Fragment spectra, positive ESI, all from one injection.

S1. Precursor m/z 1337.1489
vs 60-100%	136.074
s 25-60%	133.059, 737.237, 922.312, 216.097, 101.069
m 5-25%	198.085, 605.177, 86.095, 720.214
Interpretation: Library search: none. Formula: undetermined. Small ions: 101.069 C4H9N2O+, 86.095 C5H12N+. Commonly read as 86.095 (leucine or isoleucine immonium), though other structures fit. Retention time: 3.4 min.

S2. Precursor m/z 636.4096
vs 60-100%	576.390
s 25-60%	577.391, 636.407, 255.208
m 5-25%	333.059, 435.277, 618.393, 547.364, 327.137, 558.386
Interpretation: C35H58NO9+; most likely C35H57NO9 as [M+H]+. No structure assigned. Class: Steroids and steroid derivatives. A better scan would help confirm this. Estimated probability 0.87. Retention time: 4.3 min.
Ranked candidates for C35H57NO9 [M+H]+: CC(=O)OC1CC(C)CNC12OC1CC3C4CCC5CC(OC6OC(CO)C(O)C(O)C6O)CCC5(C)C4CCC3(C)C1C2C (in silico): 0.15; something else: 0.85
Fragment ions: 255.208 = C19H27+; 333.059 = C16H13O8+; 618.393 = C35H56NO8+ (H2O lost); 636.407 = C35H58NO9+ precursor

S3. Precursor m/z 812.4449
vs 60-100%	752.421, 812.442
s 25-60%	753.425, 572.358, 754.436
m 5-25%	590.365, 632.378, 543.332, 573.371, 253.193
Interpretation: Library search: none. Formula: undetermined. Mass differences fit C2H4O2 to 752.421, C6H12O6 to 632.378. Retention time: 4.0 min.

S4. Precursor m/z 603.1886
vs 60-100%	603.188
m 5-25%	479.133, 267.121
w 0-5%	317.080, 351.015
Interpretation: Best ion formula, uncertain: C24H36NaO16+. Estimated probability 0.90. Retention time: 2.8 min.
Ranked candidates for C24H36O16 [M+Na]+: COc1ccc(OC2OC(CO)C(OC3OC(COC4OCC(O)C(O)C4O)C(O)C(O)C3O)C(O)C2O)cc1: 0.09; COc1ccc(OC2OC(COC3OC(CO)C(O)C(OC4OCC(O)C(O)C4O)C3O)C(O)C(O)C2O)cc1 (in silico): 0.06; something else: 0.85
Fragment ions: 267.121 = C14H19O5+; 603.188 = C24H36NaO16+ precursor

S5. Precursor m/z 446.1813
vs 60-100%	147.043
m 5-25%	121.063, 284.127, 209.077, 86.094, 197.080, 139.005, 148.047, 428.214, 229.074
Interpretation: Tentatively O=C(C=Cc1ccc(OC2OC(CO)C(O)C(O)C2O)cc1)NCCc1ccc(O)cc1 or a related isomer (C23H27NO8, [M+H]+). Class: Organooxygen compounds. Estimated probability 0.52. Retention time: 3.8 min.
Ranked candidates for C23H27NO8 [M+H]+: O=C(C=Cc1ccc(O)cc1)NCCc1ccc(OC2OC(CO)C(O)C(O)C2O)cc1: 0.30; O=C(C=Cc1ccc(OC2OC(CO)C(O)C(O)C2O)cc1)NCCc1ccc(O)cc1: 0.30; something else: 0.40
Fragment ions: 86.094 = C5H12N+; 121.063 = C8H9O+; 147.043 = C9H7O2+; 197.080 = C10H13O4+; 284.127 = C17H18NO3+ (C6H10O5 lost)

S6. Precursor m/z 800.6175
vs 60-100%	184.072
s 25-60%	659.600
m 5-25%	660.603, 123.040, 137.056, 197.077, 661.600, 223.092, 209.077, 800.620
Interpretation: Best ion formula, uncertain: C45H87NO8P+. A better scan would help confirm this. Estimated probability 0.74. Retention time: 8.6 min.
Fragment ions: 197.077 = C10H13O4+; 659.600 = C40H84O4P+ (C5H3NO4 lost)

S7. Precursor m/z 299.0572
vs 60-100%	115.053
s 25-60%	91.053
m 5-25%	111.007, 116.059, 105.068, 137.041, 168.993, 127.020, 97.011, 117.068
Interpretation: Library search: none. Ranked ion formulas (unconfirmed): C13H15O6S+ (100% of fragment height). The first would be C13H14O6S as [M+H]+. Under C13H15O6S+: assigned ions: 168.993 C7H5O3S+, 137.041 C8H9S+, 127.020 C6H7OS+, 117.068 C9H9+, 115.053 C9H7+, 111.007 C5H3O3+, 105.068 C8H9+, 91.053 C7H7+. Retention time: 3.8 min.

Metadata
Source given for the study: food metagenome
Instrument: maXis
Sample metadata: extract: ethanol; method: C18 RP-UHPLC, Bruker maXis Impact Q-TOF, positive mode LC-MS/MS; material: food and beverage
Data set: Global Foodomics dataset 3500
Repository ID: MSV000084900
